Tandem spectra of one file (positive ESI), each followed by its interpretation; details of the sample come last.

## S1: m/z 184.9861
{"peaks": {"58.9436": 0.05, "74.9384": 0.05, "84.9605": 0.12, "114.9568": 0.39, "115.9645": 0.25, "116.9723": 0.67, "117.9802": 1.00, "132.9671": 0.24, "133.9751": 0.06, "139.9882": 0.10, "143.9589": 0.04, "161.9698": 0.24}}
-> Likely inorganic or metal-containing ion. Estimated probability 0.80. RT = 5.1 min

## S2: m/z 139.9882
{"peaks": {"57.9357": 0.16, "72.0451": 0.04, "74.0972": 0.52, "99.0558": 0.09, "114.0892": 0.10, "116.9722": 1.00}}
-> Likely inorganic or metal-containing ion. This scan alone may not settle the call. Estimated probability 0.77. RT = 5.1 min

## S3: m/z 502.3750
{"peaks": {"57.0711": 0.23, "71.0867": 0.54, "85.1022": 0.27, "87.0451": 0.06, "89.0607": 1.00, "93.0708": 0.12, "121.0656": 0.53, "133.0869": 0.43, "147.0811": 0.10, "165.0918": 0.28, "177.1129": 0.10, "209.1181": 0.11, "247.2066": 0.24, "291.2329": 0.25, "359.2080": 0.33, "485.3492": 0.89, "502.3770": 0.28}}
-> Tentatively CCCCCCCCCc1ccc(OCCOCCOCCOCCOCCOCCO)cc1 or a related isomer (C27H48O7, [M+NH4]+). Class: Benzene and substituted derivatives. Estimated probability 0.51. RT = 5.2 min.
Candidates for C27H48O7 [M+NH4]+, with the chance of each: CCCCCCC(C)(C)c1ccc(OCCOCCOCCOCCOCCOCCO)cc1, p=0.21; CCCCCCCCCc1ccc(OCCOCCOCCOCCOCCOCCO)cc1, p=0.14; other, p=0.65

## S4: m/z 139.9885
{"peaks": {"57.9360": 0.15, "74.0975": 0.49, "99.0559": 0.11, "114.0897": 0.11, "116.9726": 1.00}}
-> Likely inorganic or metal-containing ion. This scan alone may not settle the call. Estimated probability 0.77. RT = 5.1 min

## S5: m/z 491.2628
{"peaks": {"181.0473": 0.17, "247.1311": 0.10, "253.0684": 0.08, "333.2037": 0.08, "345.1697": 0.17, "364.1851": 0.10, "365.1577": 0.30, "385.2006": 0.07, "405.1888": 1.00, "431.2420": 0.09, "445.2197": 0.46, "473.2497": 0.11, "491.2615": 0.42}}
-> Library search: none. Candidate ion formulas, none certain: C22H39N2O10+, score 0.27; C25H40NaO8+, score 0.09. Losses from the precursor: C2H6O to 445.2197. RT = 5.1 min

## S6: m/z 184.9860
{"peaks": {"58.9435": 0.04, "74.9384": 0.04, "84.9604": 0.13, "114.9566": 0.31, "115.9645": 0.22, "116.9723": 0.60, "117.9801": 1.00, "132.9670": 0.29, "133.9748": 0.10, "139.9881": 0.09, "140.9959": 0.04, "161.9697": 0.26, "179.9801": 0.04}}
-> Likely inorganic or metal-containing ion. Estimated probability 0.80. RT = 5.1 min

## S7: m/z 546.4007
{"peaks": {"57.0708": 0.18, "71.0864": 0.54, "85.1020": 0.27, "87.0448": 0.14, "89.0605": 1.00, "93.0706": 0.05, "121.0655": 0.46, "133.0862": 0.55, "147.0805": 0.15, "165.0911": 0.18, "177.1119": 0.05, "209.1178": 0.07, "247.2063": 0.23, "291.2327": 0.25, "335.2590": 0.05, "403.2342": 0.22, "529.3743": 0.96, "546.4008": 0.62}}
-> Tentatively CCCCCCCCCc1ccc(OCCOCCOCCOCCOCCOCCOCCO)cc1 (C29H52O8, [M+NH4]+). Class: Phenol ethers. Estimated probability 0.56. RT = 5.1 min.
Candidates for C29H52O8 [M+NH4]+, with the chance of each: CCCCCCCCCc1ccc(OCCOCCOCCOCCOCCOCCOCCO)cc1, p=0.56; CCCCCCC(C)(C)c1ccc(OCCOCCOCCOCCOCCOCCOCCO)cc1, p=0.09; CCC(C)CCC(CC)c1ccc(OCCOCCOCCOCCOCCOCCOCCO)cc1, p=0.04; other, p=0.31

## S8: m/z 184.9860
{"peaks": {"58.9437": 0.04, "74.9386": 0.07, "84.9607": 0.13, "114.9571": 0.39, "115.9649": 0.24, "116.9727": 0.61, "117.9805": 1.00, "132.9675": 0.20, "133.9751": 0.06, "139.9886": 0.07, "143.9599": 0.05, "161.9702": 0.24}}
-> Likely inorganic or metal-containing ion. Estimated probability 0.80. RT = 5.1 min

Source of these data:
Organism or sample type: Amorphophallus paeoniifolius
Mass spectrometer: Q Exactive
Preparation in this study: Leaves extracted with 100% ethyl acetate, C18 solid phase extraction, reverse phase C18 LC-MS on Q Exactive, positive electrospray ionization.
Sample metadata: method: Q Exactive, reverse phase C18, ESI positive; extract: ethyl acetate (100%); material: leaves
Data set: sdiv ecometabolomics toydataset
